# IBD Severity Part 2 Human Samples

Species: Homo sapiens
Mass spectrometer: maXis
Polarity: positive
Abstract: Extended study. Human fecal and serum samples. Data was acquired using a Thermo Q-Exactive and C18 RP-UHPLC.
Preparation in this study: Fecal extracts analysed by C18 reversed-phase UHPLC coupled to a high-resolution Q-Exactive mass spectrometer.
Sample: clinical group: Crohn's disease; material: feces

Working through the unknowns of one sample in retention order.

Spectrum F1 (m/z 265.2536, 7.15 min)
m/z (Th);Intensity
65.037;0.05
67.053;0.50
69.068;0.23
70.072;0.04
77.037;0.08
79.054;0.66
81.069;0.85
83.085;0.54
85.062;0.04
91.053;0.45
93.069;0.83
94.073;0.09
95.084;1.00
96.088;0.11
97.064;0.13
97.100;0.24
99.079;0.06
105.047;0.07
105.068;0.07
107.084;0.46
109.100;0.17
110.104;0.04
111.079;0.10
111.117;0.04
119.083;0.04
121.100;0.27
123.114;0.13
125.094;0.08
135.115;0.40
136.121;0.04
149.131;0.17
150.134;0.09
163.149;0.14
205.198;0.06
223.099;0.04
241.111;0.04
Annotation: Composition C18H33O+; not identified further. Class: Fatty Acyls. Estimated probability 1.00.
Peak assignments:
67.053: C5H7+
69.068: C5H9+
79.054: C6H7+
81.069: C6H9+
83.085: C6H11+
91.053: C7H7+
93.069: C7H9+
97.064: C6H9O+
97.100: C7H13+
99.079: C6H11O+
105.068: C8H9+
107.084: C8H11+
109.100: C8H13+
111.079: C7H11O+
121.100: C9H13+
125.094: C8H13O+
135.115: C10H15+
149.131: C11H17+

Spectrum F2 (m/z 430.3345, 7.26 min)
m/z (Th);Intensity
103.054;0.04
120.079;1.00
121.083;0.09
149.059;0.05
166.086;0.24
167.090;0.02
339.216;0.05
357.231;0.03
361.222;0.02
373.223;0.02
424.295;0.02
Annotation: A weak lead: FA 18:1 amide of phenylalanine, C27H43NO3, [M+H]+. Estimated probability 0.53.
Peak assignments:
103.054: C8H7+
120.079: C8H10N+
149.059: C9H9O2+
166.086: C9H12NO2+

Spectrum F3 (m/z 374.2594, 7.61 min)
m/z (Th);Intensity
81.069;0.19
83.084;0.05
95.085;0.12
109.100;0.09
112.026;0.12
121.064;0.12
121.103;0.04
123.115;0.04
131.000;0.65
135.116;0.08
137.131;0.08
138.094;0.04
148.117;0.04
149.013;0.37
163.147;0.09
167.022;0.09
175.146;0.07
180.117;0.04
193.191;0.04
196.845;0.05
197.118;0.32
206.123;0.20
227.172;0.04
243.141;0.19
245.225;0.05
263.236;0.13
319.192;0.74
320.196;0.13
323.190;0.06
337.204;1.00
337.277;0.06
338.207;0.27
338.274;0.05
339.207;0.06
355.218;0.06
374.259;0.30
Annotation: Small ions: 163.147 C12H19+, 137.131 C10H17+, 135.116 C10H15+, 121.064 C8H9O+, 109.100 C8H13+, 95.085 C7H11+, 81.069 C6H9+.

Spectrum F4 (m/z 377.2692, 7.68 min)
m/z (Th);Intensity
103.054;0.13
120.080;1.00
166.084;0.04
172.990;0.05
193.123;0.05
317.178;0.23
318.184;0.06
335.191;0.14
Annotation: Small ions: 120.080 C8H10N+, 103.054 C8H7+.

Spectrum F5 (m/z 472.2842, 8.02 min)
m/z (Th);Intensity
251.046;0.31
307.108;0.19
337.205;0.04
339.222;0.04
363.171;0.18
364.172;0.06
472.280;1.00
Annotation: Best ion formula, uncertain: C29H39NNaO3+. Another ion of the same compound would help confirm this.

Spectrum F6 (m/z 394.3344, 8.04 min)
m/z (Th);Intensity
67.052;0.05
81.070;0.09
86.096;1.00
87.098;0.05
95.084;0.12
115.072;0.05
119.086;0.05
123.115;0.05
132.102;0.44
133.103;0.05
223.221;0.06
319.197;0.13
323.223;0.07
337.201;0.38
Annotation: Probably FA 18:2 amide of leucine, C24H43NO3, as [M+H]+. Estimated probability 0.74.
Peak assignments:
81.070: C6H9+
86.096: C5H12N+
95.084: C7H11+
119.086: C9H11+
123.115: C9H15+
132.102: C6H14NO2+

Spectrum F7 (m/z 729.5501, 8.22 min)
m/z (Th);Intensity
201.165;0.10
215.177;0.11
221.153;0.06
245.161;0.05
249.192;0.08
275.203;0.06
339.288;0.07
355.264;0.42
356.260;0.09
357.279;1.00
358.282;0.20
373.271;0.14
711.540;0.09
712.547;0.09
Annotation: Best ion formula, uncertain: C48H73O5+. Another ion of the same compound would help confirm this.

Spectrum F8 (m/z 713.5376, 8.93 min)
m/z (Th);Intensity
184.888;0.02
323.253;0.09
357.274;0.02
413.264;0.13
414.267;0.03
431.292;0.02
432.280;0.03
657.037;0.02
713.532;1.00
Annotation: C42H74NaO7+; most likely C42H74O7 as [M+Na]+. No structure assigned. Another ion of the same compound would help confirm this. Estimated probability 0.76.
Peak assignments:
323.253: C18H36NaO3+
413.264: C24H38NaO4+
431.292: C21H44NaO7+
432.280: C24H41NaO5+•
713.532: C42H74NaO7+ precursor

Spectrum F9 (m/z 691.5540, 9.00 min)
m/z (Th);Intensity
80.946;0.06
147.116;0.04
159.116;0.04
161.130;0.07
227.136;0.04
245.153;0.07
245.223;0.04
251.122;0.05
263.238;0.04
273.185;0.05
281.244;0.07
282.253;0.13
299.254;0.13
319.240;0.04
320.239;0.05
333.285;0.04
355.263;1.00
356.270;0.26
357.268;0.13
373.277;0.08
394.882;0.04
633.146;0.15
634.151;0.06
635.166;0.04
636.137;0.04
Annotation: Best ion formula, uncertain: C42H75O7+. This scan alone may not settle the call.

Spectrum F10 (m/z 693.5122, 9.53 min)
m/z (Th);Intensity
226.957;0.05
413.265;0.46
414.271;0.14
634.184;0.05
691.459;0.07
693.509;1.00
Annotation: Tentative formulas, best first: C37H74O9P+ (72% of fragment height).

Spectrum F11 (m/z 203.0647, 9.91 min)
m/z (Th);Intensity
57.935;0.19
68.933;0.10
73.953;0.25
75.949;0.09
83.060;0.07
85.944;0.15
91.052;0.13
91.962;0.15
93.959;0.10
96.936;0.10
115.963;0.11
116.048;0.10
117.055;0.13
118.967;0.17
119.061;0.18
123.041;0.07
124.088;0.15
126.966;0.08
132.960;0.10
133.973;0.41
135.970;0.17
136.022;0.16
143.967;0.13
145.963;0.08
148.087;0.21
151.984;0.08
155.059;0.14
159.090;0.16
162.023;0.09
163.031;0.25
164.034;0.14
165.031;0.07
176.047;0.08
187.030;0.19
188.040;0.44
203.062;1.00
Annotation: Best ion formula, uncertain: C11H11N2S+. Much of the strong signal is not assigned to this ion.

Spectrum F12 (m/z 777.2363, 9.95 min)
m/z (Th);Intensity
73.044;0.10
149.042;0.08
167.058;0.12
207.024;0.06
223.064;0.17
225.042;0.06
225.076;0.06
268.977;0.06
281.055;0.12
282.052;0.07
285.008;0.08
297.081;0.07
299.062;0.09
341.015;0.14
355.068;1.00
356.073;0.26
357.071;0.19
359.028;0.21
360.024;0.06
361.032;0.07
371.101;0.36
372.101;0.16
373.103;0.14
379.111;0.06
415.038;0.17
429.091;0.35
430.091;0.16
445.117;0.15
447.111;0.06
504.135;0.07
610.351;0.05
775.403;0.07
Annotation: Reads as siloxane background ion. Estimated probability 0.95.

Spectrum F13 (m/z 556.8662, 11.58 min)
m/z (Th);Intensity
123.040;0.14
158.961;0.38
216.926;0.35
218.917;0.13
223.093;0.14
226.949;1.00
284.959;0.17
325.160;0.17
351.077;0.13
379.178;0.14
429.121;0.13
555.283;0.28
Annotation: Reads as inorganic or metal-containing ion. Estimated probability 0.80.
